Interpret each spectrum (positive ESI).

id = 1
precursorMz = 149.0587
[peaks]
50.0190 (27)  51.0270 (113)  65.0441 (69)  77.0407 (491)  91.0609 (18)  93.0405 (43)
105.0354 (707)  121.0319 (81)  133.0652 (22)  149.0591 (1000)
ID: Tentative composition C9H9O2+. May be an in-source fragment. Eluted at 0.7 min.

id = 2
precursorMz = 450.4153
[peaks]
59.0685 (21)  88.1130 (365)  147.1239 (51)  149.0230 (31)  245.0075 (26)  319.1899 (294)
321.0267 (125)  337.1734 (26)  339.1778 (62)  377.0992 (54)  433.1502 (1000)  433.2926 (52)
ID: Small ions: 147.1239 C5H15N4O+, 88.1130 C5H14N+. Eluted at 1.8 min.

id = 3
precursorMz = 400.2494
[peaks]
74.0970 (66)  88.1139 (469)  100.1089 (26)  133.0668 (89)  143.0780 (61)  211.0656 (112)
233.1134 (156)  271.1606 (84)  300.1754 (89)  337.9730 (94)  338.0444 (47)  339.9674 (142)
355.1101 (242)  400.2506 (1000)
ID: Small ions: 88.1139 C5H14N+, 74.0970 C4H12N+. Eluted at 1.5 min.

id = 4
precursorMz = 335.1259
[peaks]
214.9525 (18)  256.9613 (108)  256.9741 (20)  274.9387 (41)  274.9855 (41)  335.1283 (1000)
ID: Ion formula C19H20NaO4+; adduct and structure open. This ion alone may not settle the call. Eluted at 0.1 min.

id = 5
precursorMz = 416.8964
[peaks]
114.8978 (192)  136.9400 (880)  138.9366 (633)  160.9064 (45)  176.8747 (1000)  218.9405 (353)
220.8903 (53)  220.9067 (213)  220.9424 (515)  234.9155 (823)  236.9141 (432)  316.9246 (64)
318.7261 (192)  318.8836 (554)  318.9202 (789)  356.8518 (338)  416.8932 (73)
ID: Reads as inorganic or metal-containing ion. (p = 0.80). Eluted at 0.4 min.

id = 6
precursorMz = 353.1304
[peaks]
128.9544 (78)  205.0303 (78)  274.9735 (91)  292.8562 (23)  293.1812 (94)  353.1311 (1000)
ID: Tentative composition C23H22KO+. This ion alone may not settle the call. Eluted at 1.6 min.

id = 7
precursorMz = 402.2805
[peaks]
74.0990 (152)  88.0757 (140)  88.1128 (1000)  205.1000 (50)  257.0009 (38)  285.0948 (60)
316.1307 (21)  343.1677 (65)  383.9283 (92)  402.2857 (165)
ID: Small ions: 88.1128 C5H14N+, 88.0757 C4H10NO+. Tentative formulas, best first: C28H36NO+ (51% of fragment height). Eluted at 1.6 min.

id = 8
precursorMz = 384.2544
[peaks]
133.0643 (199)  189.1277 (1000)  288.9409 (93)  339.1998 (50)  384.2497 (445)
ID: Tentative composition C24H34NO3+. (p = 0.60). Eluted at 1.6 min.
Annotated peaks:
  133.0643 C9H9O+
  189.1277 C13H17O+
  384.2497 C24H34NO3+ (precursor)

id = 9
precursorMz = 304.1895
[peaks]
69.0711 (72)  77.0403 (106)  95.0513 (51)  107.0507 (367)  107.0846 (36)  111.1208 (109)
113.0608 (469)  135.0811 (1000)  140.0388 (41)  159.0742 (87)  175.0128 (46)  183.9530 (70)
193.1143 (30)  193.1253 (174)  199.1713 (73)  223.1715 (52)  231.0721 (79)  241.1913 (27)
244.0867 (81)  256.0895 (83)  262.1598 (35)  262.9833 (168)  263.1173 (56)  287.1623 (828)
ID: Losses from the precursor: NH3 to 287.1623. Tentative formulas, best first: C18H26NO3+ (55% of fragment height). Under C18H26NO3+: fragment formulas: 287.1623 C18H23O3+, 223.1715 C14H23O2+, 199.1713 C12H23O2+, 135.0811 C9H11O+, 113.0608 C6H9O2+, 107.0507 C7H7O+, 77.0403 C6H5+, 69.0711 C5H9+. Eluted at 1.3 min.

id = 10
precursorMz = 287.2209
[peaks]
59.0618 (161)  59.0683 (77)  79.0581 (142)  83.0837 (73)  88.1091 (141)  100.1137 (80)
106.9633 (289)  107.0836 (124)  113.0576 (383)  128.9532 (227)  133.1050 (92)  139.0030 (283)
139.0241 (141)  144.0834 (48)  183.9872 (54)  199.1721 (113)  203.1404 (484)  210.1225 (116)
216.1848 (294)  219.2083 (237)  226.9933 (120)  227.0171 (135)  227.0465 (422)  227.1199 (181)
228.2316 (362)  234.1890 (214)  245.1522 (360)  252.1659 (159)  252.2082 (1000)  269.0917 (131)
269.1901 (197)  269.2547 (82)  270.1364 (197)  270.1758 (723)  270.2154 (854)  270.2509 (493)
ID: Small ions: 100.1137 C6H14N+, 59.0618 C2H7N2+. Eluted at 1.6 min.

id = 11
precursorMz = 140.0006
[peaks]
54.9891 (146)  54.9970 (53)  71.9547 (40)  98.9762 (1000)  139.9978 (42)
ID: Reads as inorganic or metal-containing ion. (p = 0.80). Eluted at 1.6 min.

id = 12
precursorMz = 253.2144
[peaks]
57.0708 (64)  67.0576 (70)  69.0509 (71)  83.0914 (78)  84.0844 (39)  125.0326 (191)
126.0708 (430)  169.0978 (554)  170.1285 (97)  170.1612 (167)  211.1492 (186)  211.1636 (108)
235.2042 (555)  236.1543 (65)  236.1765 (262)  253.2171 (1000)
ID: Losses from the precursor: H2O to 235.2042. Small ions: 57.0708 C4H9+. Eluted at 1.6 min.

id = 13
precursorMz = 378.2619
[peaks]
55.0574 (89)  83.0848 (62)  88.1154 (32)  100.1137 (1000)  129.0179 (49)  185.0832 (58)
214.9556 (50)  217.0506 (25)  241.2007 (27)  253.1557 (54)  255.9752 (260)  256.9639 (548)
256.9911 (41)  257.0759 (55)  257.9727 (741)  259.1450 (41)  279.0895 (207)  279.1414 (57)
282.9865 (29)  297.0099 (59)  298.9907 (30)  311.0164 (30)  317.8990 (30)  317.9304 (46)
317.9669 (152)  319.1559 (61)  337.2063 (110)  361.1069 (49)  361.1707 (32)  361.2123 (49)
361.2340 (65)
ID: Tentative composition C22H36NO4+. Eluted at 1.1 min.

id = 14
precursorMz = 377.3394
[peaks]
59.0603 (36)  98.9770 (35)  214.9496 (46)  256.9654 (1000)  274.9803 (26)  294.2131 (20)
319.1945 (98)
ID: Tentative composition C20H45N2O4+. This ion alone may not settle the call. Much of the strong signal is not assigned to this ion. Eluted at 1.9 min.

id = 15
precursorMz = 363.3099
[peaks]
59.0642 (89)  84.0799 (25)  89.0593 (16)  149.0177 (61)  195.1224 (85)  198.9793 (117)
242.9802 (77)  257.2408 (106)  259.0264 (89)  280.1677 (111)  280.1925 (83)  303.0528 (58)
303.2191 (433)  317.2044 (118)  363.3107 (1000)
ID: Tentative composition C20H43O5+. A better scan would help confirm this. Eluted at 1.8 min.

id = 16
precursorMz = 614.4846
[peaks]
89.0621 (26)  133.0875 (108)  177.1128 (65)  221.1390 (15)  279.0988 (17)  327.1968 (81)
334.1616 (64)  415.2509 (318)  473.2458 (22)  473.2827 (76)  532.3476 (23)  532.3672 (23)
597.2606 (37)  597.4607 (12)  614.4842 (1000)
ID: C31H68NO10+; most likely C31H64O10 as [M+NH4]+. No structure assigned. (p = 0.80). Eluted at 1.9 min.
Structure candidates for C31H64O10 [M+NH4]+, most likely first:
  CCCCCCCCCCCCCOCCOCCOCCOCCOCCOCCOCCOCCOCCO: 0.05
  CCCCCCCC(CCCCC)OCCOCCOCCOCCOCCOCCOCCOCCOCCO: 0.05
  CCCCCCCCCCCC(C)OCCOCCOCCOCCOCCOCCOCCOCCOCCO (in silico): 0.03
  something else: 0.87
Annotated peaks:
  133.0875 C6H13O3+
  177.1128 C8H17O4+
  221.1390 C10H21O5+
  415.2509 C18H39O10+
  614.4842 C31H68NO10+ (precursor)

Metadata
Sample origin: Homo sapiens
Method: positive ion mode
Material: white adipose tissue
Treatment: vehicle control (untreated)
Dataset: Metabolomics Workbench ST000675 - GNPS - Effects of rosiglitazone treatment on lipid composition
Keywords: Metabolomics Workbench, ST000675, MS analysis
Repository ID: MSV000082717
